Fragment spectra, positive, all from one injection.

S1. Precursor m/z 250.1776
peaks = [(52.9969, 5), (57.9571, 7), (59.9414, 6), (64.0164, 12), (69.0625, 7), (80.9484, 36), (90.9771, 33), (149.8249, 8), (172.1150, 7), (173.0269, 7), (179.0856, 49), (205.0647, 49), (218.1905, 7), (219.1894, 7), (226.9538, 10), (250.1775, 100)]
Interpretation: Ion formula C13H25NNaO2+; adduct and structure open. Another ion of the same compound would help confirm this. Some main peaks are unassigned, so the spectrum may be mixed. RT = 5.4 min

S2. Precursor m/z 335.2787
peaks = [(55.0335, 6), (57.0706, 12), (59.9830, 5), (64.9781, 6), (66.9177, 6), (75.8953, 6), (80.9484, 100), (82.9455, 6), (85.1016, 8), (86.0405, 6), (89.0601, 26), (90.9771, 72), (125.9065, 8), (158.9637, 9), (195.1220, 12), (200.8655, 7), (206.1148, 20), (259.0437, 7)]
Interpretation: Ion formula C18H39O5+; adduct and structure open. A better scan would help confirm this. Some main peaks are unassigned, so the spectrum may be mixed. RT = 5.4 min

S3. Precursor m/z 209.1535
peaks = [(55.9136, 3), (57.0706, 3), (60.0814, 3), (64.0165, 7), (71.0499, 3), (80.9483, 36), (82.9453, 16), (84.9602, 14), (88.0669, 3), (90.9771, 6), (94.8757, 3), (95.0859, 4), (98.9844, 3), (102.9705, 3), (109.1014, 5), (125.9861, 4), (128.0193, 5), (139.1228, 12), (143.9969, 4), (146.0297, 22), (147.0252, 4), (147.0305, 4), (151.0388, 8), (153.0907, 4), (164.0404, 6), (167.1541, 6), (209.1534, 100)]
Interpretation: Ion formula C13H21O2+; adduct and structure open. A better scan would help confirm this. Some main peaks are unassigned, so the spectrum may be mixed. RT = 5.3 min

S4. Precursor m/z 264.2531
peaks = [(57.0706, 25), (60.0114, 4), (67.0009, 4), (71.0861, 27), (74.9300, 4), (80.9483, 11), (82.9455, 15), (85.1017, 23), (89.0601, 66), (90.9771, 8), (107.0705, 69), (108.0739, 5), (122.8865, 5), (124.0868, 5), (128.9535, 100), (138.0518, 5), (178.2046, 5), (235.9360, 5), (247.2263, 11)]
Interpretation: Ion C14H34NO3+, likely [M+NH4]+ of C14H30O3; structure open. Estimated probability 0.98. RT = 5.4 min.
Structure candidates for C14H30O3 [M+NH4]+, most likely first: 2-(2-decoxyethoxy)ethanol, CCCCCCCCCCOCCOCCO: 0.40; 2-[2-(8-methylnonoxy)ethoxy]ethanol, CC(C)CCCCCCCOCCOCCO: 0.09; 2-[2-(7-methylnonoxy)ethoxy]ethanol, CCC(C)CCCCCCOCCOCCO: 0.04; 2-[2-(3-methylnonoxy)ethoxy]ethanol, CCCCCCC(C)CCOCCOCCO: 0.03; something else: 0.44
Peaks: m/z 57.0706 C4H9+; m/z 71.0861 C5H11+ loss of C9H23NO3; m/z 85.1017 C6H13+ loss of C8H21NO3; m/z 107.0705 C4H11O3+ loss of C10H23N; m/z 247.2263 C14H31O3+ loss of NH3

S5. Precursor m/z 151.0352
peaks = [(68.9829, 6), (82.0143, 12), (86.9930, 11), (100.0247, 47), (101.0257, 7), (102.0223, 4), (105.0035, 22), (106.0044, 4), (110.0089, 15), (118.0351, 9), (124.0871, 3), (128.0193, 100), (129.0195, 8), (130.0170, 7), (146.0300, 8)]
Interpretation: Reads as magnesium adduct ion (MgC5H7N2O2+). Estimated probability 0.79. RT = 5.3 min

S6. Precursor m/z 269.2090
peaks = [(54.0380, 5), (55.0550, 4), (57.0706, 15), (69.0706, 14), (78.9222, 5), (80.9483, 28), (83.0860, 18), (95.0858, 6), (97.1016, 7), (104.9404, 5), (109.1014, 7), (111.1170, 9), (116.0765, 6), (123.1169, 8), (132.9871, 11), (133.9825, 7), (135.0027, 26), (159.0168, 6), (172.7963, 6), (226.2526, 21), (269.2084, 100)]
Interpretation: Ion formula C14H30NaO3+; adduct and structure open. Another ion of the same compound would help confirm this. RT = 5.3 min

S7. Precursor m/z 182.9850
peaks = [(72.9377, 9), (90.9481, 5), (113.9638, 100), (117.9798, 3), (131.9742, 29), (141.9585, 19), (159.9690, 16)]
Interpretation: Likely inorganic or metal-containing ion. Estimated probability 0.80. RT = 5.4 min

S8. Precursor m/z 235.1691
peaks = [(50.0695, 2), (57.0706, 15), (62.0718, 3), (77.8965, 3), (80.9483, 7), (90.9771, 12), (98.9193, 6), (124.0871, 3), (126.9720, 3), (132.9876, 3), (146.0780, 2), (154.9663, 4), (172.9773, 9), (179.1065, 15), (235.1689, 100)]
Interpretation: [M+H]+ of C15H22O2, probably 3,5-Ditert-butyl-4-hydroxybenzaldehyde, CC(C)(C)c1cc(C=O)cc(C(C)(C)C)c1O. RT = 5.4 min

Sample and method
MS platform: Q Exactive
Run type: pooled QC
Project: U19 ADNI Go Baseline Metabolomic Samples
